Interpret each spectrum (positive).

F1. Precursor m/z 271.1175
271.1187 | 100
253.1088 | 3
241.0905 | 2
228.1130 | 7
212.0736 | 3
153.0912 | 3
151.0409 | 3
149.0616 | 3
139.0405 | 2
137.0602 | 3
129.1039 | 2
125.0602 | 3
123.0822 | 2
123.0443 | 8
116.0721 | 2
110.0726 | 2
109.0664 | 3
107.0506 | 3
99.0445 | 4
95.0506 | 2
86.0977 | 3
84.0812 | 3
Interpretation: Precursor loses HNCO to 228.1130, C6H10O4 to 125.0602. By mass alone: 125.0602 C7H9O2+, 123.0443 C7H7O2+, 99.0445 C5H7O2+, 84.0812 C5H10N+. Often a marker: 84.0812 (lysine or pipecolate immonium); isomers are possible. It comes off at 91 s.

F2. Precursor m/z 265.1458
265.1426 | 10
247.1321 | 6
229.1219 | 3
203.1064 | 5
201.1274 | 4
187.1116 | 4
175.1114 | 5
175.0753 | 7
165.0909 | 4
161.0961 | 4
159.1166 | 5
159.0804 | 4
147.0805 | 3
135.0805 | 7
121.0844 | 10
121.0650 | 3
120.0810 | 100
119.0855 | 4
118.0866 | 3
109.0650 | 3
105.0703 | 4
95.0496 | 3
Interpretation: By mass alone: 120.0810 C8H10N+. Often a marker: 120.0810 (phenylalanine immonium); isomers are possible. Ranked ion formulas (unconfirmed): C15H22ClN2+ 0.31. It comes off at 90 s.

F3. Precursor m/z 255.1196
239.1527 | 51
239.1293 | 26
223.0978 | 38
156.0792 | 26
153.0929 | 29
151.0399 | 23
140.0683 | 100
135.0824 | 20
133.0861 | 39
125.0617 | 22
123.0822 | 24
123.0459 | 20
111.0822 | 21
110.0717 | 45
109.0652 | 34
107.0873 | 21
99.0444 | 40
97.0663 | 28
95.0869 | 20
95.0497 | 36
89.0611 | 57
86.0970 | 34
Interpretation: By mass alone: 133.0861 C6H13O3+, 99.0444 C5H7O2+. Often a marker: 133.0861 (polyethylene glycol unit); isomers are possible. It comes off at 80 s.

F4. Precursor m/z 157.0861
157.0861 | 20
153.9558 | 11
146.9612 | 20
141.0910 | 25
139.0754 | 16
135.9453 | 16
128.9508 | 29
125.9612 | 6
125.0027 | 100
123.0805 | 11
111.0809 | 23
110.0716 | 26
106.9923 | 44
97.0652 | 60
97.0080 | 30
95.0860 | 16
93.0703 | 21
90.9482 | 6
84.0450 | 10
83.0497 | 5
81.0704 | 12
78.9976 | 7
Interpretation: Likely formula C8H12O3 ([M+H]+, ion C8H13O3+). Some main peaks are unassigned, so the spectrum may be mixed. It comes off at 77 s.

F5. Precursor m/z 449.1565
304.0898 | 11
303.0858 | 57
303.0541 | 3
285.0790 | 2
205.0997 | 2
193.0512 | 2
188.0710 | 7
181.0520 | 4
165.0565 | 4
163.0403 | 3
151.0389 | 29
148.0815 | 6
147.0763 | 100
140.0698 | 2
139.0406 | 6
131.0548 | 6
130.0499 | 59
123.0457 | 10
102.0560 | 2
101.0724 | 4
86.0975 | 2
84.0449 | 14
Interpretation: Likely formula C21H24N2O9 ([M+H]+, ion C21H25N2O9+). (p = 0.88). It comes off at 79 s.
Chance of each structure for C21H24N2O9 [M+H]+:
  NC(=O)CCC(NCc1c(O)cc(O)c2c1OC(c1ccc(O)c(O)c1)C(O)C2)C(=O)O (in silico) (0.15)
  not listed (0.85)
Peak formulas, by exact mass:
  84.0449: C4H6NO+
  130.0499: C5H8NO3+
  147.0763: C5H11N2O3+
  151.0389: C8H7O3+
  188.0710: C11H10NO2+
  303.0858: C16H15O6+

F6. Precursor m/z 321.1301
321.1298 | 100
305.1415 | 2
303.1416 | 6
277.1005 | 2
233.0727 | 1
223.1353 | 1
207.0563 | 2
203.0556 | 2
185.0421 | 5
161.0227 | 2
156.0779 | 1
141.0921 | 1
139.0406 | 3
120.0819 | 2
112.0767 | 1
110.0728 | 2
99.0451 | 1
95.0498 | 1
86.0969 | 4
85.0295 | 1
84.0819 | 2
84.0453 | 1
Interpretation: By mass alone: 99.0451 C5H7O2+, 95.0498 C6H7O+, 86.0969 C5H12N+, 84.0453 C4H6NO+. Often a marker: 86.0969 (leucine or isoleucine immonium); isomers are possible. It comes off at 92 s.

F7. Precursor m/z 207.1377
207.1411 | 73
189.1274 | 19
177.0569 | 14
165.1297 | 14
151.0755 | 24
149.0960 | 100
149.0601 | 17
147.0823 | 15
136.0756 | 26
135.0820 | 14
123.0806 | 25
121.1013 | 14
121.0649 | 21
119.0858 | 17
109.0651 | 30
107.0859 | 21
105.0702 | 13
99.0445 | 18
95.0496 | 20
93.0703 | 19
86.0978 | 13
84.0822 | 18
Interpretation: Precursor loses H2O to 189.1274, C4H8 to 151.0755. By mass alone: 123.0806 C8H11O+, 121.1013 C9H13+, 119.0858 C9H11+, 109.0651 C7H9O+, 107.0859 C8H11+, 105.0702 C8H9+, 99.0445 C5H7O2+, 95.0496 C6H7O+, 93.0703 C7H9+. It comes off at 91 s.

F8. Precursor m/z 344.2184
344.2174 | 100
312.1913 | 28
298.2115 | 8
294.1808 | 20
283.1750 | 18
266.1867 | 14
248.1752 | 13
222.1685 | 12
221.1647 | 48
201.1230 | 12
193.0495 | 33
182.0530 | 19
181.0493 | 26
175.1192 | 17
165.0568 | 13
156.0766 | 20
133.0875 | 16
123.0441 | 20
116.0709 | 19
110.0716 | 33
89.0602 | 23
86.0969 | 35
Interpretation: By mass alone: 156.0766 C6H10N3O2+, 116.0709 C5H10NO2+, 89.0602 C4H9O2+, 86.0969 C5H12N+. Often a marker: 89.0602 (polyethylene glycol unit), 86.0969 (leucine or isoleucine immonium); isomers are possible. Ranked ion formulas (unconfirmed): C16H30N3O5+ 0.19. It comes off at 88 s.

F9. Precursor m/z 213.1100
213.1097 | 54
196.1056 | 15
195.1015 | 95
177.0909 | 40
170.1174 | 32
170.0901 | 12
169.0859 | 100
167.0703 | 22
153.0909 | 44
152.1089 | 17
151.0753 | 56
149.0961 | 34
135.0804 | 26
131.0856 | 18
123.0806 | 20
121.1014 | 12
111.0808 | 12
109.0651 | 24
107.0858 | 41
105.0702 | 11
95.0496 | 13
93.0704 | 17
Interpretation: Tentative composition C9H18NaO4+. The call may need more than this one scan. It comes off at 84 s.

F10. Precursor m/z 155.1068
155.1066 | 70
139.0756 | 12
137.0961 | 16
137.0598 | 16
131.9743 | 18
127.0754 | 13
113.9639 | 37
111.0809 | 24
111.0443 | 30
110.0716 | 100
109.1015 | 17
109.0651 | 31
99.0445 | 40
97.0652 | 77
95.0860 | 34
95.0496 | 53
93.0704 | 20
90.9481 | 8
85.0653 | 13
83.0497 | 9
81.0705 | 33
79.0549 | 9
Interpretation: Likely formula C9H14O2 ([M+H]+, ion C9H15O2+). (p = 0.83). It comes off at 82 s.
Peak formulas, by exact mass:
  79.0549: C6H7+ loss of C3H8O2
  81.0705: C6H9+ loss of C3H6O2
  83.0497: C5H7O+ loss of C4H8O
  85.0653: C5H9O+ loss of C4H6O
  93.0704: C7H9+ loss of C2H6O2
  95.0496: C6H7O+ loss of C3H8O
  95.0860: C7H11+ loss of C2H4O2
  97.0652: C6H9O+ loss of C3H6O
  99.0445: C5H7O2+ loss of C4H8
  109.0651: C7H9O+ loss of C2H6O
  109.1015: C8H13+ loss of CH2O2
  111.0443: C6H7O2+ loss of C3H8
  111.0809: C7H11O+ loss of C2H4O
  127.0754: C7H11O2+ loss of C2H4
  137.0961: C9H13O+ loss of H2O
  139.0756: C8H11O2+ loss of CH4
  155.1066: precursor

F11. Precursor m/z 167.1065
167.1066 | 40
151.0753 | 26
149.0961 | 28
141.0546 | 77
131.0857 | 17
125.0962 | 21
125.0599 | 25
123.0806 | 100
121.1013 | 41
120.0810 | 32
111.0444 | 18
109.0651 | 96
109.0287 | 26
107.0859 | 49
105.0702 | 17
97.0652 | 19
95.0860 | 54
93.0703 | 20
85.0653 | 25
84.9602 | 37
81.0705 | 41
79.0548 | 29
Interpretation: Precursor loses H2O to 149.0961, C3H6 to 125.0599, CH2O2 to 121.1013, C2H4O2 to 107.0859. By mass alone: 121.1013 C9H13+, 120.0810 C8H10N+, 111.0444 C6H7O2+, 109.0651 C7H9O+, 109.0287 C6H5O2+, 107.0859 C8H11+, 105.0702 C8H9+, 97.0652 C6H9O+, 95.0860 C7H11+, 93.0703 C7H9+, 85.0653 C5H9O+, 81.0705 C6H9+, 79.0548 C6H7+. Often a marker: 120.0810 (phenylalanine immonium); isomers are possible. It comes off at 90 s.

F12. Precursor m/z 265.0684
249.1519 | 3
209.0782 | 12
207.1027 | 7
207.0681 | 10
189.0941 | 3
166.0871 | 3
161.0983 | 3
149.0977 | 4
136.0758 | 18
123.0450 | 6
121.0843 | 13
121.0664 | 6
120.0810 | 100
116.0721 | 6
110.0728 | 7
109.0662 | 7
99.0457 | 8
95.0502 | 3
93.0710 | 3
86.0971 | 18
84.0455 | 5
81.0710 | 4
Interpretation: By mass alone: 123.0450 C7H7O2+, 86.0971 C5H12N+. Often a marker: 86.0971 (leucine or isoleucine immonium); isomers are possible. It comes off at 80 s.

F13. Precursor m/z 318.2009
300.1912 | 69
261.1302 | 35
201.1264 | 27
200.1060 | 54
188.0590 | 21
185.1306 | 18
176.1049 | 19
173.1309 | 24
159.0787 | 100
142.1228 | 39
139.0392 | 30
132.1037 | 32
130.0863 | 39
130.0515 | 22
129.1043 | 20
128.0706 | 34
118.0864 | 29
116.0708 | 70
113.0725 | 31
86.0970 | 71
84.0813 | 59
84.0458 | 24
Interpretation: Precursor loses H2O to 300.1912. Ranked ion formulas (unconfirmed): C14H28N3O5+ 0.74. If right, neutral C14H27N3O5, [M+H]+. If C14H28N3O5+: assigned ions: 300.1912 C14H26N3O4+, 200.1060 C13H14NO+, 142.1228 C8H16NO+, 139.0392 C7H7O3+, 130.0863 C6H12NO2+, 128.0706 C6H10NO2+, 118.0864 C5H12NO2+, 116.0708 C5H10NO2+, 86.0970 C5H12N+, 84.0813 C5H10N+. It comes off at 81 s.

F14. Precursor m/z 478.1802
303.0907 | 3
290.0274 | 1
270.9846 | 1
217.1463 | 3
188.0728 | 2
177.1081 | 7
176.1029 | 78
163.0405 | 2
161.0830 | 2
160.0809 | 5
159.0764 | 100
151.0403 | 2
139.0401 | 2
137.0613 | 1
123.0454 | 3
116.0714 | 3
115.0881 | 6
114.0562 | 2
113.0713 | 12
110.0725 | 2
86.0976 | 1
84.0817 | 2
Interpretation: By mass alone: 159.0764 C6H11N2O3+, 113.0713 C5H9N2O+. It comes off at 90 s.

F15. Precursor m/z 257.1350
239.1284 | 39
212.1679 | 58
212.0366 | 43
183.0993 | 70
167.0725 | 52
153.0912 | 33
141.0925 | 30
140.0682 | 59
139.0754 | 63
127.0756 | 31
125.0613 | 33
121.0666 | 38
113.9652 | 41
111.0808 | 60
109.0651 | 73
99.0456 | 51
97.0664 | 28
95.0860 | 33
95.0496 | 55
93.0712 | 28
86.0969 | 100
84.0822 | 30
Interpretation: By mass alone: 95.0860 C7H11+. It comes off at 89 s.

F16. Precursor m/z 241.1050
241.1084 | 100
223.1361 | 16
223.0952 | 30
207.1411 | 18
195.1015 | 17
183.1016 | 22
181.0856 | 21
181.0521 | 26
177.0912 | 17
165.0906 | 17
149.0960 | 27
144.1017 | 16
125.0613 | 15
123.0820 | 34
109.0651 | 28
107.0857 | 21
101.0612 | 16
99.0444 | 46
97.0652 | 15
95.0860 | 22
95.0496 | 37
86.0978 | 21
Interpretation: Precursor loses H2O to 223.0952. By mass alone: 99.0444 C5H7O2+, 97.0652 C6H9O+, 95.0860 C7H11+. It comes off at 89 s.

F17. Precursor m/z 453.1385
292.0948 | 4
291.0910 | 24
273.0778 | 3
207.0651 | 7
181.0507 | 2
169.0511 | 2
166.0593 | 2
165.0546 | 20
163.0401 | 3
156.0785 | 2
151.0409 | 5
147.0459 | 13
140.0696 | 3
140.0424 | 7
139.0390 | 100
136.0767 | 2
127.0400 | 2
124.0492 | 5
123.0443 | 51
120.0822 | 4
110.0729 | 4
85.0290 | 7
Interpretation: Tentatively Catechin 7-O-glucopyranoside, OCC1OC(Oc2cc(O)c3c(c2)OC(c2ccc(O)c(O)c2)C(O)C3)C(O)C(O)C1O or a related isomer (C21H24O11, [M+H]+). (p = 0.50). It comes off at 88 s.
Chance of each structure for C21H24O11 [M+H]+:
  Catechin 7-O-glucopyranoside, OCC1OC(Oc2cc(O)c3c(c2)OC(c2ccc(O)c(O)c2)C(O)C3)C(O)C(O)C1O (0.50)
  Catechin-5-O-glucoside, OCC1OC(Oc2cc(O)cc3c2CC(O)C(c2ccc(O)c(O)c2)O3)C(O)C(O)C1O (0.17)
  Catechin 4'-O-glucopyranoside, OCC1OC(Oc2ccc(C3Oc4cc(O)cc(O)c4CC3O)cc2O)C(O)C(O)C1O (0.07)
  Catechin 3'-glucoside, OCC1OC(Oc2cc(C3Oc4cc(O)cc(O)c4CC3O)ccc2O)C(O)C(O)C1O (0.05)
  not listed (0.21)
Peak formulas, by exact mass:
  85.0290: C4H5O2+
  123.0443: C7H7O2+
  139.0390: C7H7O3+
  165.0546: C9H9O3+
  207.0651: C11H11O4+

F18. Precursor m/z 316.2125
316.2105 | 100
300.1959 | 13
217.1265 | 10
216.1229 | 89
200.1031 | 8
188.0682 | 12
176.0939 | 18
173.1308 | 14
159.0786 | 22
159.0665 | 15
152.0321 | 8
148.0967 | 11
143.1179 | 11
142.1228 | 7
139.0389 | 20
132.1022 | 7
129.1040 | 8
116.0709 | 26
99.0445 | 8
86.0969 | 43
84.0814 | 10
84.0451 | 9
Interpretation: Tentative composition C16H30NO5+. (p = 0.71). It comes off at 88 s.
Chance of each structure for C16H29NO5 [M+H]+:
  COC(=O)CCC(=O)OCCN1C(C)(C)CC(O)CC1(C)C (0.42)
  not listed (0.58)
Peak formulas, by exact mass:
  84.0451: C4H6NO+
  84.0814: C5H10N+
  86.0969: C5H12N+
  99.0445: C5H7O2+
  116.0709: C5H10NO2+
  132.1022: C6H14NO2+
  139.0389: C7H7O3+
  142.1228: C8H16NO+
  148.0967: C6H14NO3+
  216.1229: C10H18NO4+
  316.2105: precursor

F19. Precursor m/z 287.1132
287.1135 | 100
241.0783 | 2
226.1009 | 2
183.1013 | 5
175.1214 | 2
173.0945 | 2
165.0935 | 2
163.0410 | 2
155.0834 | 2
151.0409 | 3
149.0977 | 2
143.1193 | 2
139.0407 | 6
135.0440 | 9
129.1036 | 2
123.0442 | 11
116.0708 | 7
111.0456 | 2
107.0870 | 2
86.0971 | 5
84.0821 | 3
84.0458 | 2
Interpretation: By mass alone: 123.0442 C7H7O2+, 116.0708 C5H10NO2+, 86.0971 C5H12N+. Often a marker: 86.0971 (leucine or isoleucine immonium); isomers are possible. Ranked ion formulas (unconfirmed): C14H15N4O3+ 0.26. It comes off at 86 s.

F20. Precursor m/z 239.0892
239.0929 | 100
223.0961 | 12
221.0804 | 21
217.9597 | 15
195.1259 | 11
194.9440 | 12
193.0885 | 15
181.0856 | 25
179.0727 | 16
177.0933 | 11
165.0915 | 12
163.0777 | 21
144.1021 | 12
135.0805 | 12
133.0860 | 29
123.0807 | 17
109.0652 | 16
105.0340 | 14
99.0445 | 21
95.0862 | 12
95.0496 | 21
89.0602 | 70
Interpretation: By mass alone: 123.0807 C8H11O+, 109.0652 C7H9O+, 99.0445 C5H7O2+, 95.0862 C7H11+, 95.0496 C6H7O+, 89.0602 C4H9O2+. Often a marker: 89.0602 (polyethylene glycol unit); isomers are possible. It comes off at 81 s.

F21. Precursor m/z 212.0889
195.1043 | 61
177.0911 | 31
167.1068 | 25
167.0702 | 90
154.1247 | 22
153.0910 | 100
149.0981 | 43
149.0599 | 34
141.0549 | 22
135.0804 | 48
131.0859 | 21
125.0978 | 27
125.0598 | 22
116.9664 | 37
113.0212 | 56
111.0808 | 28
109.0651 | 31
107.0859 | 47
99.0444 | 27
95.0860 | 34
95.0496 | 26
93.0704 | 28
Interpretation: By mass alone: 111.0808 C7H11O+, 99.0444 C5H7O2+. It comes off at 93 s.

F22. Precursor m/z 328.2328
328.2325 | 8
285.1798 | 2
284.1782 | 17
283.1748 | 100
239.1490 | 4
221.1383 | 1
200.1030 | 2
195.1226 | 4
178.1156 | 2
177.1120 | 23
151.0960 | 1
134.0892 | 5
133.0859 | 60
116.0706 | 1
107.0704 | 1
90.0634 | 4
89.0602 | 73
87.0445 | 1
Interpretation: Tentatively CCOCCOCCOCCOCCOCCOCCO (C14H30O7, [M+NH4]+). (p = 0.62). It comes off at 92 s.
Chance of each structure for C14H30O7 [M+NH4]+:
  CCOCCOCCOCCOCCOCCOCCO (0.62)
  not listed (0.38)
Peak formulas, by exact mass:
  89.0602: C4H9O2+
  133.0859: C6H13O3+
  177.1120: C8H17O4+
  283.1748: C12H27O7+ loss of C2H7N
  328.2325: precursor

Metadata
Source: Homo sapiens
Mass spectrometer: Q Exactive
This injection: material: skin swab
Dataset: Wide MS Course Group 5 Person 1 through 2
